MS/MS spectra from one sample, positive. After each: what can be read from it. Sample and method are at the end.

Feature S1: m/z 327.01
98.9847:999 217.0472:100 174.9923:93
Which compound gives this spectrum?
Formula: undetermined. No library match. RT 32.4 min.

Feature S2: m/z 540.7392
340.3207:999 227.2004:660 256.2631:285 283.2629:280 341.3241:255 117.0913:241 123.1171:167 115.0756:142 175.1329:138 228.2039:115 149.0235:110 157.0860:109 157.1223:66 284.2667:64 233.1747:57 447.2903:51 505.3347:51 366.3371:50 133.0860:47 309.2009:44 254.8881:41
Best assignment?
By mass alone: 123.1171 C9H15+, 117.0913 C6H13O2+, 115.0756 C6H11O2+. Formula: undetermined. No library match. RT 32.4 min.

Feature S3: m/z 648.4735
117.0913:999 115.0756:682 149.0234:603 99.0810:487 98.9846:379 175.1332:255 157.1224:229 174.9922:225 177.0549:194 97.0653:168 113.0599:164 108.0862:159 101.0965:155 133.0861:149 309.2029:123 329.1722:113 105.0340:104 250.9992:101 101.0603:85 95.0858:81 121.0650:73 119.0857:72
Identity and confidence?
By mass alone: 121.0650 C8H9O+, 119.0857 C9H11+, 117.0913 C6H13O2+, 115.0756 C6H11O2+, 113.0599 C6H9O2+, 101.0965 C6H13O+, 101.0603 C5H9O2+, 99.0810 C6H11O+, 97.0653 C6H9O+, 95.0858 C7H11+. Formula: undetermined. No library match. RT 32.4 min.

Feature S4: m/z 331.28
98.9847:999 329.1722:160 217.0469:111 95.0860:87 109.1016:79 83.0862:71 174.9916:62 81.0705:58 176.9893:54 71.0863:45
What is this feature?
By mass alone: 109.1016 C8H13+, 95.0860 C7H11+, 83.0862 C6H11+, 81.0705 C6H9+. Formula: undetermined. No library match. RT 32.4 min.

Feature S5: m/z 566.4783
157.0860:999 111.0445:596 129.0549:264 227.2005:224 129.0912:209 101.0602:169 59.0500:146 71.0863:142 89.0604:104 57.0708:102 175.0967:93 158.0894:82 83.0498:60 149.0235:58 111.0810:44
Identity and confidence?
By mass alone: 129.0912 C7H13O2+, 129.0549 C6H9O3+, 111.0445 C6H7O2+, 101.0602 C5H9O2+, 89.0604 C4H9O2+, 83.0498 C5H7O+, 71.0863 C5H11+, 59.0500 C3H7O+. Formula: undetermined. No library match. RT 32.4 min.

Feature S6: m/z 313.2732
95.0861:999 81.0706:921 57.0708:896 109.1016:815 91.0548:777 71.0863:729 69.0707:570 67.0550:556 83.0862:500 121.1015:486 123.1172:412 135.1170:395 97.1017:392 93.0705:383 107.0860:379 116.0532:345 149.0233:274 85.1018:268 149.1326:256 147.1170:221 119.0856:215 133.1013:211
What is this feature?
By mass alone: 123.1172 C9H15+, 109.1016 C8H13+, 107.0860 C8H11+, 97.1017 C7H13+, 95.0861 C7H11+, 93.0705 C7H9+, 91.0548 C7H7+, 85.1018 C6H13+, 83.0862 C6H11+, 81.0706 C6H9+, 71.0863 C5H11+, 69.0707 C5H9+, 67.0550 C5H7+. Formula: undetermined. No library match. RT 32.4 min.

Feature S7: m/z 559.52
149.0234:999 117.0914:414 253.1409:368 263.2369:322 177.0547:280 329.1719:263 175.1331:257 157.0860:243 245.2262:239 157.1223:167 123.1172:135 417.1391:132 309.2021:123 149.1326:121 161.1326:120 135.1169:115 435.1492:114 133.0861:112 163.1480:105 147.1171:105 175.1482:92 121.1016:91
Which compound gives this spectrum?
By mass alone: 161.1326 C12H17+, 149.1326 C11H17+, 147.1171 C11H15+, 135.1169 C10H15+, 123.1172 C9H15+, 121.1016 C9H13+, 117.0914 C6H13O2+. Formula: undetermined. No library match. RT 32.4 min.

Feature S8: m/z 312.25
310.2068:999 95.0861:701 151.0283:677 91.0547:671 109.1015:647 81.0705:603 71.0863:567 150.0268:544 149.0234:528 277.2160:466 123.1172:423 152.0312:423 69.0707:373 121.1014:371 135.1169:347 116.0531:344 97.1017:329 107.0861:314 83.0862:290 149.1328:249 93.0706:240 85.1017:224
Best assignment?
By mass alone: 109.1015 C8H13+, 107.0861 C8H11+, 97.1017 C7H13+, 95.0861 C7H11+, 93.0706 C7H9+, 91.0547 C7H7+, 85.1017 C6H13+, 83.0862 C6H11+, 81.0705 C6H9+, 71.0863 C5H11+, 69.0707 C5H9+. Formula: undetermined. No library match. RT 32.4 min.

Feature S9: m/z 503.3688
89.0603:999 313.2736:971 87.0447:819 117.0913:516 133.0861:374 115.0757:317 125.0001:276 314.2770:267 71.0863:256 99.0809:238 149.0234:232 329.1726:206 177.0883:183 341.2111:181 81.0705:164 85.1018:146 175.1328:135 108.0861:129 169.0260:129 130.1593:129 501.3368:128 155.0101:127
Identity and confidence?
By mass alone: 130.1593 C8H20N+, 117.0913 C6H13O2+, 115.0757 C6H11O2+, 99.0809 C6H11O+, 89.0603 C4H9O2+, 87.0447 C4H7O2+, 85.1018 C6H13+, 81.0705 C6H9+, 71.0863 C5H11+. Formula: undetermined. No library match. RT 32.4 min.

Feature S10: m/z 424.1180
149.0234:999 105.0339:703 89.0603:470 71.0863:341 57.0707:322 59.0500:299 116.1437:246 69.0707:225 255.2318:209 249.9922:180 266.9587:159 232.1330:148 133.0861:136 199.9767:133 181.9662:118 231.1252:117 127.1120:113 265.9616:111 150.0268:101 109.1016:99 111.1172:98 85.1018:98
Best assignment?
By mass alone: 127.1120 C8H15O+, 116.1437 C7H18N+, 111.1172 C8H15+, 109.1016 C8H13+, 89.0603 C4H9O2+, 85.1018 C6H13+, 71.0863 C5H11+, 69.0707 C5H9+, 59.0500 C3H7O+. Formula: undetermined. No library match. RT 32.4 min.

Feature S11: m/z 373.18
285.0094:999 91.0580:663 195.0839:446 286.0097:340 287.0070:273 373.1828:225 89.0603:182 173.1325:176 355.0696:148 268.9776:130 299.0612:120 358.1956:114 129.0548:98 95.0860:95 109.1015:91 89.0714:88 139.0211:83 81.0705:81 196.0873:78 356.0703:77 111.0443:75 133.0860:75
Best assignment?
By mass alone: 129.0548 C6H9O3+, 111.0443 C6H7O2+, 109.1015 C8H13+, 95.0860 C7H11+, 89.0714 C3H9N2O+, 89.0603 C4H9O2+, 81.0705 C6H9+. Formula: undetermined. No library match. RT 32.4 min.

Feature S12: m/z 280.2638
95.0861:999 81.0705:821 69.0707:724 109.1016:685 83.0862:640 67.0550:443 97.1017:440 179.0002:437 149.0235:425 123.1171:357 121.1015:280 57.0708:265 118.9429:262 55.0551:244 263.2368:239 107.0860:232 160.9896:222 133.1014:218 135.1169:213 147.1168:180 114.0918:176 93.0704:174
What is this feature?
By mass alone: 135.1169 C10H15+, 123.1171 C9H15+, 121.1015 C9H13+, 114.0918 C6H12NO+, 109.1016 C8H13+, 107.0860 C8H11+, 97.1017 C7H13+, 95.0861 C7H11+, 93.0704 C7H9+, 83.0862 C6H11+, 81.0705 C6H9+, 69.0707 C5H9+, 67.0550 C5H7+. Formula: undetermined. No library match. RT 32.5 min.

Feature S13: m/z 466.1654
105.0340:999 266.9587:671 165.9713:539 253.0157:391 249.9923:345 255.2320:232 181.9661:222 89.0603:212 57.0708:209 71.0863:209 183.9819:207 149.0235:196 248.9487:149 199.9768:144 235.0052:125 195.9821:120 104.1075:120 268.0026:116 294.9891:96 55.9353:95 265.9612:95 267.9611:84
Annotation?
By mass alone: 104.1075 C5H14NO+, 89.0603 C4H9O2+, 71.0863 C5H11+. Formula: undetermined. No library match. RT 32.5 min.

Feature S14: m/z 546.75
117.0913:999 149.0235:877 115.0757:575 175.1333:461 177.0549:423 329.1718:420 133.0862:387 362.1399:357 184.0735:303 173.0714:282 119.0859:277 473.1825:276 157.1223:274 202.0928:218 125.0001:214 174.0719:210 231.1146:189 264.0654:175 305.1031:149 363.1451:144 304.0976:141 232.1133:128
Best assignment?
By mass alone: 119.0859 C9H11+, 117.0913 C6H13O2+, 115.0757 C6H11O2+. Formula: undetermined. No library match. RT 32.5 min.

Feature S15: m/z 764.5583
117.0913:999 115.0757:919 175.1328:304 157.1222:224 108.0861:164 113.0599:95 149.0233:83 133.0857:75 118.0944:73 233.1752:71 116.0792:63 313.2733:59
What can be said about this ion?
By mass alone: 117.0913 C6H13O2+, 115.0757 C6H11O2+, 113.0599 C6H9O2+. Formula: undetermined. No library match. RT 32.5 min.

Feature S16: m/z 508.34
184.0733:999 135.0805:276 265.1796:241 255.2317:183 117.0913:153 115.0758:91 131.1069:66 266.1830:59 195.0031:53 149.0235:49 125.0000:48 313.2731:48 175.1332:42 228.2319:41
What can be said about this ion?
By mass alone: 131.1069 C7H15O2+, 117.0913 C6H13O2+, 115.0758 C6H11O2+. Formula: undetermined. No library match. RT 32.5 min.

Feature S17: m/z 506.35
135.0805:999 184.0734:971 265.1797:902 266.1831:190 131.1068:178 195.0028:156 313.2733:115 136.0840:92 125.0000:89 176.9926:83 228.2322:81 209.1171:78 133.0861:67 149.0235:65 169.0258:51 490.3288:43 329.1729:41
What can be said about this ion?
By mass alone: 131.1068 C7H15O2+. Formula: undetermined. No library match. RT 32.5 min.

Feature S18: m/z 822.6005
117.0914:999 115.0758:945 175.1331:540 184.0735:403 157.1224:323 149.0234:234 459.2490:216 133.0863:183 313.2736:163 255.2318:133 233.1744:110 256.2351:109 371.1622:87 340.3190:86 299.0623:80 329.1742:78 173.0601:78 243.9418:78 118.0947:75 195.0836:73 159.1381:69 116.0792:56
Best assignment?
By mass alone: 117.0914 C6H13O2+, 115.0758 C6H11O2+. Formula: undetermined. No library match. RT 32.5 min.

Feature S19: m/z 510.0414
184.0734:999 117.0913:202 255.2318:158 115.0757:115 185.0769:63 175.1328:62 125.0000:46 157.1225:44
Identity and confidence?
By mass alone: 117.0913 C6H13O2+, 115.0757 C6H11O2+. Formula: undetermined. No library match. RT 32.5 min.

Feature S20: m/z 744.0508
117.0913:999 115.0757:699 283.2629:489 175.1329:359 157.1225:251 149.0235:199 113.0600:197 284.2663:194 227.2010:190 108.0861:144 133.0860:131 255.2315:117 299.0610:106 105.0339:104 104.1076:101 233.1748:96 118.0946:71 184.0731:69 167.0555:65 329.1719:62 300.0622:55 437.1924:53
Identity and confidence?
By mass alone: 117.0913 C6H13O2+, 115.0757 C6H11O2+, 113.0600 C6H9O2+, 104.1076 C5H14NO+. Formula: undetermined. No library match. RT 32.5 min.

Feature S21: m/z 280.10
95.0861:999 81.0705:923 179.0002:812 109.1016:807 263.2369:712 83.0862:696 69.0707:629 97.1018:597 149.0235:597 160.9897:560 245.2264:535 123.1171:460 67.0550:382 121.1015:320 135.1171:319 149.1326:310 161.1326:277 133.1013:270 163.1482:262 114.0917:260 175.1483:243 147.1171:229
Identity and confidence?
By mass alone: 161.1326 C12H17+, 149.1326 C11H17+, 147.1171 C11H15+, 135.1171 C10H15+, 123.1171 C9H15+, 121.1015 C9H13+, 114.0917 C6H12NO+, 109.1016 C8H13+, 97.1018 C7H13+, 95.0861 C7H11+, 83.0862 C6H11+, 81.0705 C6H9+, 69.0707 C5H9+, 67.0550 C5H7+. Formula: undetermined. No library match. RT 32.5 min.

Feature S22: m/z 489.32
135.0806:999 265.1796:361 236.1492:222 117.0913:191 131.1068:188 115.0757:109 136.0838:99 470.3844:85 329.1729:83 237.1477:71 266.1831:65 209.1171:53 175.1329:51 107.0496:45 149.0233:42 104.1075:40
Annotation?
By mass alone: 131.1068 C7H15O2+, 117.0913 C6H13O2+, 115.0757 C6H11O2+. Formula: undetermined. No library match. RT 32.5 min.

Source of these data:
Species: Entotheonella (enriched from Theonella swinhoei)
Instrument: Q Exactive
Title: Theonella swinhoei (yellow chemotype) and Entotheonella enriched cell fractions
